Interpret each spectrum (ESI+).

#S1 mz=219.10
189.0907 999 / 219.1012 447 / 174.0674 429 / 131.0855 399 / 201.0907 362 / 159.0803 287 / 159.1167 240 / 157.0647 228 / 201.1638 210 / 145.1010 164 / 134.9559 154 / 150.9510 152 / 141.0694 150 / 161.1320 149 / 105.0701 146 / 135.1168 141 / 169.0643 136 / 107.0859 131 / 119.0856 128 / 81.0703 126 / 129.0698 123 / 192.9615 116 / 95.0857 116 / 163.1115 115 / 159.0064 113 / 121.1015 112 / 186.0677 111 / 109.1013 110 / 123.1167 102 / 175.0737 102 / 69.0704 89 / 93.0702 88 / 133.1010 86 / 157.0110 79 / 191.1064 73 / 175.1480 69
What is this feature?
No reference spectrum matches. No confident formula. By mass alone: 159.1167 C12H15+, 159.0803 C11H11O+, 157.0647 C11H9O+, 135.1168 C10H15+, 131.0855 C10H11+, 129.0698 C10H9+, 123.1167 C9H15+, 119.0856 C9H11+, 109.1013 C8H13+, 107.0859 C8H11+, 105.0701 C8H9+, 95.0857 C7H11+, 93.0702 C7H9+, 81.0703 C6H9+, 69.0704 C5H9+. Retention time: 266 s.

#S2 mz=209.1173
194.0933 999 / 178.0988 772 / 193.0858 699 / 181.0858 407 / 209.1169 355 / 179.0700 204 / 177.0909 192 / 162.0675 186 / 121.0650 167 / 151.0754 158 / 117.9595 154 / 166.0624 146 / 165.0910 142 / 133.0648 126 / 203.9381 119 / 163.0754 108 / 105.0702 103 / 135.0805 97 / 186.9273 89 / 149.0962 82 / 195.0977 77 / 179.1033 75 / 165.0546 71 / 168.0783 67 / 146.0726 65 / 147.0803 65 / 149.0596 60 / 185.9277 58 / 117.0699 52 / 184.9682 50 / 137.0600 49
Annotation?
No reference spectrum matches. No confident formula. By mass alone: 149.0962 C10H13O+, 147.0803 C10H11O+, 135.0805 C9H11O+, 121.0650 C8H9O+, 117.0699 C9H9+, 105.0702 C8H9+. Retention time: 270 s.

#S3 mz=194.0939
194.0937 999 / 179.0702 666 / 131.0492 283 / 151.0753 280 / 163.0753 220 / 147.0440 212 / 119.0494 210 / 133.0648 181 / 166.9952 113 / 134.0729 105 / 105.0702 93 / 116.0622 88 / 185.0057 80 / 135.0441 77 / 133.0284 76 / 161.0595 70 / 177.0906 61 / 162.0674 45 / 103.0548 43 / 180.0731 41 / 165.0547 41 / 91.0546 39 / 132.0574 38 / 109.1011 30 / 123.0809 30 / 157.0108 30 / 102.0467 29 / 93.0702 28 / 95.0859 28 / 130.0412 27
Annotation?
Likely calcium adduct ion: CaC5H18N2O3+. (p = 0.54). Retention time: 270 s.

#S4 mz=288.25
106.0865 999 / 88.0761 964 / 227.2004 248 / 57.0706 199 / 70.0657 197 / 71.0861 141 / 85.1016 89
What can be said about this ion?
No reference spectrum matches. No confident formula. By mass alone: 88.0761 C4H10NO+, 85.1016 C6H13+, 71.0861 C5H11+, 70.0657 C4H8N+. Retention time: 273 s.

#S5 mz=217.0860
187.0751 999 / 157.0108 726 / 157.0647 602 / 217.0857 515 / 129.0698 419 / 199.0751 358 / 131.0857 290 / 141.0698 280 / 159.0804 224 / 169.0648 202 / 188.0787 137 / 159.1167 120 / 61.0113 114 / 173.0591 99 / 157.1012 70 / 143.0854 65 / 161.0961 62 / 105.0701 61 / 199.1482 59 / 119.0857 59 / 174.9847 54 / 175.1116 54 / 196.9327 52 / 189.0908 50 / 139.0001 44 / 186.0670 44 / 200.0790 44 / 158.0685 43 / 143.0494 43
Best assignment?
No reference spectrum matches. No confident formula. By mass alone: 159.0804 C11H11O+, 157.1012 C12H13+, 157.0647 C11H9O+, 143.0854 C11H11+, 141.0698 C11H9+, 131.0857 C10H11+, 129.0698 C10H9+, 119.0857 C9H11+, 105.0701 C8H9+. Retention time: 277 s.

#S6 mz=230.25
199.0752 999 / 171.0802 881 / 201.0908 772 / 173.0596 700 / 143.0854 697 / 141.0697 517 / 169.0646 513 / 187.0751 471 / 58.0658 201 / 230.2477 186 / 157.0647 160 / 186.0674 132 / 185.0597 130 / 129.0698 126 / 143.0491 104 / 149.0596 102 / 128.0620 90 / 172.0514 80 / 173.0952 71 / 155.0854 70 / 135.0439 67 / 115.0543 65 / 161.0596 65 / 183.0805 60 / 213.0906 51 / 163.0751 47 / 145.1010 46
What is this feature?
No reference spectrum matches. No confident formula. Retention time: 278 s.

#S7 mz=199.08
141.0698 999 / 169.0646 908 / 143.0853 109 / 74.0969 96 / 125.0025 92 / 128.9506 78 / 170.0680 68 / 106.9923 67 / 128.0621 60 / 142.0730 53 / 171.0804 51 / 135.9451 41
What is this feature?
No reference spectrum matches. No confident formula. Retention time: 278 s.

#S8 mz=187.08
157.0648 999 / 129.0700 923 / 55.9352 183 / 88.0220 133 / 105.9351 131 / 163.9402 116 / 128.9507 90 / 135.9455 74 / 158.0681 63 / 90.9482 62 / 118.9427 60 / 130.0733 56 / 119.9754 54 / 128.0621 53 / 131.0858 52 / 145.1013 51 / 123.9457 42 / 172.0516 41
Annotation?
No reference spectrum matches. No confident formula. Retention time: 279 s.

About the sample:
Sample origin: Euphorbiaceae
Instrument: Q-Exactive Plus
Study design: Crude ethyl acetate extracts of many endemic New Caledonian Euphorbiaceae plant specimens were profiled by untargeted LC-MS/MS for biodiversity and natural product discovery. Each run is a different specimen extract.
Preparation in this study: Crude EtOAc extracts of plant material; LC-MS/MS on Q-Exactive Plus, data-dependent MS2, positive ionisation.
Setting: New Caledonia
Material: plant crude extract
Extract: ethyl acetate
Method: Q-Exactive Plus, ddMS2, positive mode
Title: New Caledonian Euphorbiaceae part2
